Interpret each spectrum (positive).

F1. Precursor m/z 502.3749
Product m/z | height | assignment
57.070 | 24 | C4H9+
71.086 | 34 | C5H11+
81.070 | 4 | C6H9+
85.101 | 21 | C6H13+
87.044 | 9 | C4H7O2+
89.060 | 100 | 
90.977 | 4 | 
93.070 | 7 | C7H9+
119.049 | 4 | C8H7O+
121.065 | 47 | C8H9O+
122.068 | 5 | 
133.086 | 48 | 
135.117 | 4 | C10H15+
147.081 | 9 | C10H11O+
149.096 | 6 | C10H13O+
165.091 | 29 | C10H13O2+
177.112 | 9 | 
179.071 | 4 | C10H11O3+
197.081 | 9 | C10H13O4+
209.117 | 5 | C12H17O3+
239.092 | 5 | C12H15O5+
247.206 | 12 | C17H27O+
248.209 | 5 | 
271.154 | 5 | C14H23O5+
291.232 | 19 | 
359.207 | 22 | C18H31O7+
360.211 | 4 | 
485.348 | 4 | C27H49O7+ (NH3 lost)
Which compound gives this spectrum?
[M+NH4]+ of C27H48O7; a weak lead is CCCCCCCCCc1ccc(OCCOCCOCCOCCOCCOCCO)cc1 or something close to it. Class: Benzene and substituted derivatives. Estimated probability 0.51. RT = 5.6 min.
Candidates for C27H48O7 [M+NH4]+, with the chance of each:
- CCCCCCC(C)(C)c1ccc(OCCOCCOCCOCCOCCOCCO)cc1, p=21%
- CCCCCCCCCc1ccc(OCCOCCOCCOCCOCCOCCO)cc1, p=14%
- other, p=65%

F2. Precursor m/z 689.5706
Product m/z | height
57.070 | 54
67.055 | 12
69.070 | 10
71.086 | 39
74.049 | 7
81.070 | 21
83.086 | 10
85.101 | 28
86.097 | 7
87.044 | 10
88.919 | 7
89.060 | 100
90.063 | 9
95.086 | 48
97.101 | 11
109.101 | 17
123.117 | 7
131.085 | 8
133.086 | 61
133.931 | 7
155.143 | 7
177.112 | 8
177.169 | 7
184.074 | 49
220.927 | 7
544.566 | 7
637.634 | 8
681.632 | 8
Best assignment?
By mass alone: 155.143 C10H19O+, 133.086 C6H13O3+, 131.085 C10H11+, 109.101 C8H13+, 97.101 C7H13+, 95.086 C7H11+, 89.060 C4H9O2+, 87.044 C4H7O2+, 86.097 C5H12N+, 85.101 C6H13+, 83.086 C6H11+, 81.070 C6H9+, 71.086 C5H11+, 69.070 C5H9+, 67.055 C5H7+. Commonly read as 133.086 (polyethylene glycol unit), 89.060 (polyethylene glycol unit), though other structures fit. RT = 5.6 min

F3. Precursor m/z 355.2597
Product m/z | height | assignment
57.070 | 5 | C4H9+
81.070 | 3 | 
95.086 | 4 | 
107.086 | 11 | C8H11+
109.101 | 5 | C8H13+
119.086 | 4 | 
134.097 | 5 | C9H12N+
135.080 | 9 | C9H11O+
136.112 | 7 | C9H14N+
152.107 | 10 | C9H14NO+
153.091 | 5 | C9H13O2+
155.107 | 4 | C9H15O2+
162.091 | 18 | C10H12NO+
164.107 | 3 | 
168.102 | 4 | C9H14NO2+
180.102 | 55 | C10H14NO2+
181.105 | 6 | 
182.118 | 12 | C10H16NO2+
190.086 | 6 | C11H12NO2+
198.112 | 3 | 
208.097 | 100 | 
209.100 | 13 | 
210.113 | 23 | C11H16NO3+
226.108 | 30 | C11H16NO4+
227.111 | 3 | 
228.123 | 9 | C11H18NO4+
264.159 | 8 | 
266.176 | 3 | 
What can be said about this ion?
Likely formula C19H31NO4 ([M+NH4]+, ion C19H35N2O4+). Estimated probability 0.78. RT = 5.6 min

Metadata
Sample origin: Mus musculus
MS platform: Q Exactive
Method: C18 positive mode DDA Q Exactive
Data set: Maternal Infant Mouse Antibiotics
